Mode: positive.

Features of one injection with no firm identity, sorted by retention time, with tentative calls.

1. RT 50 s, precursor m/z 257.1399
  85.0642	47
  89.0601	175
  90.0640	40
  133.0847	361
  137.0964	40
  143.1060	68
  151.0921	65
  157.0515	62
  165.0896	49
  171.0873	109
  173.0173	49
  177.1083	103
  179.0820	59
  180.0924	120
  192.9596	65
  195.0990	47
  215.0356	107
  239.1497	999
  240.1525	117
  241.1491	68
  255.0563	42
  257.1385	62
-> Small ions: 89.0601 C4H9O2+. Commonly read as 89.0601 (polyethylene glycol unit), though other structures fit. No formula scored well. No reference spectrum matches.

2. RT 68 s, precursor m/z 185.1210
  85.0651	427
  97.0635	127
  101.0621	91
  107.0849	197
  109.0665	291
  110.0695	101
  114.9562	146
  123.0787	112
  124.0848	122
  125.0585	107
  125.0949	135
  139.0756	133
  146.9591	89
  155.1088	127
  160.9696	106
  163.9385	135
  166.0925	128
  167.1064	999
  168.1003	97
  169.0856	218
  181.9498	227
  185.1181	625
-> No formula scored well. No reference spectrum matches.

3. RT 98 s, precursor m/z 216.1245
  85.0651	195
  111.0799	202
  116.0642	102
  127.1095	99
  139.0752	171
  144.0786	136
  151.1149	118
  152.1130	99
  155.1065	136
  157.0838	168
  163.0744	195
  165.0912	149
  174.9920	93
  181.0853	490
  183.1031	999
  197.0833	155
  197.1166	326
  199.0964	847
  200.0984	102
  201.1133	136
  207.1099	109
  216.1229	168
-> Small ions: 155.1065 C9H15O2+, 85.0651 C5H9O+. No formula scored well. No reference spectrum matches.

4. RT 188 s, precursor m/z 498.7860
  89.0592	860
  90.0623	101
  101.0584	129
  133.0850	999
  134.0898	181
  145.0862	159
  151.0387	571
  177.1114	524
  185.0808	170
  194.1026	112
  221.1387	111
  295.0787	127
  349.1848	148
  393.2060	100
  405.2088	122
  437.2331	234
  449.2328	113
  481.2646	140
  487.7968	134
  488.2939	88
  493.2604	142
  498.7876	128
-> Small ions: 145.0862 C7H13O3+, 89.0592 C4H9O2+. Commonly read as 89.0592 (polyethylene glycol unit), though other structures fit. No formula scored well. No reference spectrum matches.

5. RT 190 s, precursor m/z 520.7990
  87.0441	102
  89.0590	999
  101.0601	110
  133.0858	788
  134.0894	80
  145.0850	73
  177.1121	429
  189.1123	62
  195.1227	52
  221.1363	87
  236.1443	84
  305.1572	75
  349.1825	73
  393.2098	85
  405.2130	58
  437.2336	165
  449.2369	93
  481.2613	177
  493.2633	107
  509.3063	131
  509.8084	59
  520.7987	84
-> Small ions: 133.0858 C6H13O3+, 101.0601 C5H9O2+, 89.0590 C4H9O2+, 87.0441 C4H7O2+. Commonly read as 133.0858 (polyethylene glycol unit), 89.0590 (polyethylene glycol unit), though other structures fit. No formula scored well. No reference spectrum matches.

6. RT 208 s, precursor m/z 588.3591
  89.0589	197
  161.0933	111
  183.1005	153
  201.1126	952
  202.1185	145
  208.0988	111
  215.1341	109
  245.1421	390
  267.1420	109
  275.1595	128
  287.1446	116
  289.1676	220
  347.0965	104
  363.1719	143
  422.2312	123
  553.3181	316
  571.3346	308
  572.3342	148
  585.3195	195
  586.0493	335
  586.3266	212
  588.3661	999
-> Small ions: 89.0589 C4H9O2+. Commonly read as 89.0589 (polyethylene glycol unit), though other structures fit. No formula scored well. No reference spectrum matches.

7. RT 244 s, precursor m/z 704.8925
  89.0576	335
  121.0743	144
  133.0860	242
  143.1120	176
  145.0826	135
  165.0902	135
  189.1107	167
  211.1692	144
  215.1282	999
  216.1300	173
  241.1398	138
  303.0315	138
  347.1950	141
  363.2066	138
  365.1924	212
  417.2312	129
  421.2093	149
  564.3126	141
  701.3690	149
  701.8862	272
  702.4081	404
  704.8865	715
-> Small ions: 133.0860 C6H13O3+. Commonly read as 133.0860 (polyethylene glycol unit), though other structures fit. No formula scored well. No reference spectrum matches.

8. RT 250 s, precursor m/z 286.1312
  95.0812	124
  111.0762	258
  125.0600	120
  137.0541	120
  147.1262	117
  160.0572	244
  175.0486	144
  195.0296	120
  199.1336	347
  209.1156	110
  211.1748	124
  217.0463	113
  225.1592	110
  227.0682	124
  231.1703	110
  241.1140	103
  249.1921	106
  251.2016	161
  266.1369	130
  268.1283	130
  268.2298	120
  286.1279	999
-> Small ions: 125.0600 C7H9O2+. No formula scored well. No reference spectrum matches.

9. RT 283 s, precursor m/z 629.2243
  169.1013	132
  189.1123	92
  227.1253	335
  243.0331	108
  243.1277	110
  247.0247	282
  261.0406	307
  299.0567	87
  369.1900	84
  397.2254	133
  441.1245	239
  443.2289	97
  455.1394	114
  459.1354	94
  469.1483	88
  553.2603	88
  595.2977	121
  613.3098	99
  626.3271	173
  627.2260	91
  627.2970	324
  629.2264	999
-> Small ions: 169.1013 C13H13+. No formula scored well. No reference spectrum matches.

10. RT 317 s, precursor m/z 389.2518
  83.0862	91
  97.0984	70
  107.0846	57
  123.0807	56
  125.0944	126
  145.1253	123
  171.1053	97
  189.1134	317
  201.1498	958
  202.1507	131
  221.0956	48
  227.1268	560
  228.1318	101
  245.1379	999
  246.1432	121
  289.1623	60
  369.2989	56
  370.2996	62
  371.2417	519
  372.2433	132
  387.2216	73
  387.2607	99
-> Mass differences fit H2O to 371.2417. Small ions: 123.0807 C8H11O+, 107.0846 C8H11+. No formula scored well. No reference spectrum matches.

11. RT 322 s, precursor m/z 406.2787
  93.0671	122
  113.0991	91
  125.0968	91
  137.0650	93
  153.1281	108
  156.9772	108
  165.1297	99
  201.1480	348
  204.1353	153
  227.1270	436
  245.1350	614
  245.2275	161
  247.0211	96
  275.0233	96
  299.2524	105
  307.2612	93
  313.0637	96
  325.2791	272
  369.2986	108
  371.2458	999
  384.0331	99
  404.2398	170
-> No formula scored well. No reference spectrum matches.

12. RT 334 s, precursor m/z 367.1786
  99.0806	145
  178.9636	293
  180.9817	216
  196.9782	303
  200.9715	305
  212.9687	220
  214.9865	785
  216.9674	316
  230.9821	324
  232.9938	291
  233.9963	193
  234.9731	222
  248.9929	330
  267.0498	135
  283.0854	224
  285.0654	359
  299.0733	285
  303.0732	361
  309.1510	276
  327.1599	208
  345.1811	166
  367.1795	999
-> Small ions: 99.0806 C6H11O+. No formula scored well. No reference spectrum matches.

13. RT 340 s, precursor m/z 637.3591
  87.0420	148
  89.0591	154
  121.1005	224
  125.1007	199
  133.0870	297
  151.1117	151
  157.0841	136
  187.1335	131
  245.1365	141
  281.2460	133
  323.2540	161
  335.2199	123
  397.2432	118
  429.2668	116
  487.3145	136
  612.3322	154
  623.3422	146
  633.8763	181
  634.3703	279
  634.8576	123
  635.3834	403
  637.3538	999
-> Small ions: 151.1117 C10H15O+, 121.1005 C9H13+, 89.0591 C4H9O2+. Commonly read as 89.0591 (polyethylene glycol unit), though other structures fit. No formula scored well. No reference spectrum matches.

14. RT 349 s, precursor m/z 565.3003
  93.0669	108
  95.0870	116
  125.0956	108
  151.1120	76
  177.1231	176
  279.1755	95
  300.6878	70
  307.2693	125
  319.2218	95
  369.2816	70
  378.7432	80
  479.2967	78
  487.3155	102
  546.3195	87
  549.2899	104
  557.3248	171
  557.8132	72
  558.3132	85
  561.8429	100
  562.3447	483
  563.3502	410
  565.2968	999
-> Small ions: 151.1120 C10H15O+. No formula scored well. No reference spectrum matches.

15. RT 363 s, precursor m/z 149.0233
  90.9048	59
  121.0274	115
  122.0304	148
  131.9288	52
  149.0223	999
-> Ion formula probably C8H5O3+.

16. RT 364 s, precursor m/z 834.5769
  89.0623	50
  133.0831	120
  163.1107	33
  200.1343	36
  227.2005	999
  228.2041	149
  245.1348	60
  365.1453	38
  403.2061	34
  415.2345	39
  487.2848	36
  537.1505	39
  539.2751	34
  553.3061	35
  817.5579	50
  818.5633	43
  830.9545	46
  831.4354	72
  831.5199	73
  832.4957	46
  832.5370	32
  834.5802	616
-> Likely CCCCCCCCCCCC(=O)OCCOCCOCCOCCOCCOCCOCCOCCOCCOCCOCCOCCOCCOCCO or a close isomer (C40H80O16, [M+NH4]+). Class: Fatty Acyls. This scan alone may not settle the call.
Structure candidates for C40H80O16 [M+NH4]+, most likely first: CCCCCCCCCCCC(=O)OCCOCCOCCOCCOCCOCCOCCOCCOCCOCCOCCOCCOCCOCCO 0.71 | other 0.29
Peak formulas, by exact mass: 227.2005 C14H27O2+ | 834.5802 C40H84NO16+ (precursor)

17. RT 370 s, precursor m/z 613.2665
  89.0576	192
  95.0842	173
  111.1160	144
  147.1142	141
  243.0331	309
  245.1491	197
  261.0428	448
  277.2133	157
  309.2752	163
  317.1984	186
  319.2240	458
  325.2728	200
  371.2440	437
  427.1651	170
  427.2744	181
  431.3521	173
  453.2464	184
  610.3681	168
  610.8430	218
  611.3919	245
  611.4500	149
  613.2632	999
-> Small ions: 111.1160 C8H15+. No formula scored well. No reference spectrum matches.

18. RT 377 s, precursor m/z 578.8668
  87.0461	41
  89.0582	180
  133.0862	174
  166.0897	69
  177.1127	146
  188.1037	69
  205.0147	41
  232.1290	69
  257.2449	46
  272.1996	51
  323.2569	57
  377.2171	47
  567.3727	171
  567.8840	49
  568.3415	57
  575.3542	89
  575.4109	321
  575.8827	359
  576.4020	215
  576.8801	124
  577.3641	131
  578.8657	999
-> Small ions: 133.0862 C6H13O3+. Commonly read as 133.0862 (polyethylene glycol unit), though other structures fit. No formula scored well. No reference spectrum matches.

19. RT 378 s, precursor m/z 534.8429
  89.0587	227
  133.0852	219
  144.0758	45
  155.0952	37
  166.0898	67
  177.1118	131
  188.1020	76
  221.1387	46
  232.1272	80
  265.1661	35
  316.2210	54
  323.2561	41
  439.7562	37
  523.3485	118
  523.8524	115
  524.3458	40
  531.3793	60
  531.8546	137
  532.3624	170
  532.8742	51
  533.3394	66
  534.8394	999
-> Small ions: 144.0758 C5H10N3O2+. No formula scored well. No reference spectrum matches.

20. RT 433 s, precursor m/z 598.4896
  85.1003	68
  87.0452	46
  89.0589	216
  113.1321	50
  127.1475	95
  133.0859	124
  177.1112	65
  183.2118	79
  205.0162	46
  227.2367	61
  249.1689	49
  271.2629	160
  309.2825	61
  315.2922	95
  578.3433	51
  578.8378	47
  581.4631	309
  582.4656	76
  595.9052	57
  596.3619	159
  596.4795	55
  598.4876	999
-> Ion formula probably C31H68NO9+.
Peak formulas, by exact mass: 85.1003 C6H13+ | 113.1321 C8H17+ | 127.1475 C9H19+ | 227.2367 C15H31O+ | 249.1689 C12H25O5+ | 271.2629 C17H35O2+ | 315.2922 C22H37N+• | 581.4631 C31H65O9+ loss of NH3 | 598.4876 C31H68NO9+ (precursor)

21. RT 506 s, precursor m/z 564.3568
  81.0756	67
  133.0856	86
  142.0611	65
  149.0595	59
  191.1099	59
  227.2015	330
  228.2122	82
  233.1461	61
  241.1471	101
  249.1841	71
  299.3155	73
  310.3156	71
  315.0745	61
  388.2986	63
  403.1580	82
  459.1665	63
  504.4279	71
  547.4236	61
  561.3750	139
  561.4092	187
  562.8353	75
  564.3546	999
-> Small ions: 133.0856 C6H13O3+. Commonly read as 133.0856 (polyethylene glycol unit), though other structures fit. No formula scored well. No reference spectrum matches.

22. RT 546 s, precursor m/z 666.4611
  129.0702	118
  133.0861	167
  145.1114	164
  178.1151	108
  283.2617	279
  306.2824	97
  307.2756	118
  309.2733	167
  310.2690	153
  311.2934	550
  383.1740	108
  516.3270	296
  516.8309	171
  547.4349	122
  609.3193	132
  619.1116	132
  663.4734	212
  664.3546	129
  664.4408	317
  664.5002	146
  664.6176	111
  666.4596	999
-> Small ions: 133.0861 C6H13O3+, 129.0702 C10H9+. Commonly read as 133.0861 (polyethylene glycol unit), though other structures fit. No formula scored well. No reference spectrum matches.

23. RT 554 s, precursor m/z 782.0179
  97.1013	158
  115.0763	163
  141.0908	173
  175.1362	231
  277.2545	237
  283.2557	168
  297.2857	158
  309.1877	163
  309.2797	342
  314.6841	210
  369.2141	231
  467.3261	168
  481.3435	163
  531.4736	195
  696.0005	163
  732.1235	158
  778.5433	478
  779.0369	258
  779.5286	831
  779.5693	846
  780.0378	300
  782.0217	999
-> Small ions: 141.0908 C8H13O2+, 97.1013 C7H13+. No formula scored well. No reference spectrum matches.

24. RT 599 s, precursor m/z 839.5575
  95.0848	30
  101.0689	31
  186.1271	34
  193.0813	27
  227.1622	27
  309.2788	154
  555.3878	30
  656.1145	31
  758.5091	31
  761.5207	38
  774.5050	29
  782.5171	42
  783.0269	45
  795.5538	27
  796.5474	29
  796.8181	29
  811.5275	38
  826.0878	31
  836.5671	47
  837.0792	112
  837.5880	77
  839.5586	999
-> Mass differences fit C2H4 to 811.5275. Small ions: 95.0848 C7H11+. No formula scored well. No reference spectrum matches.
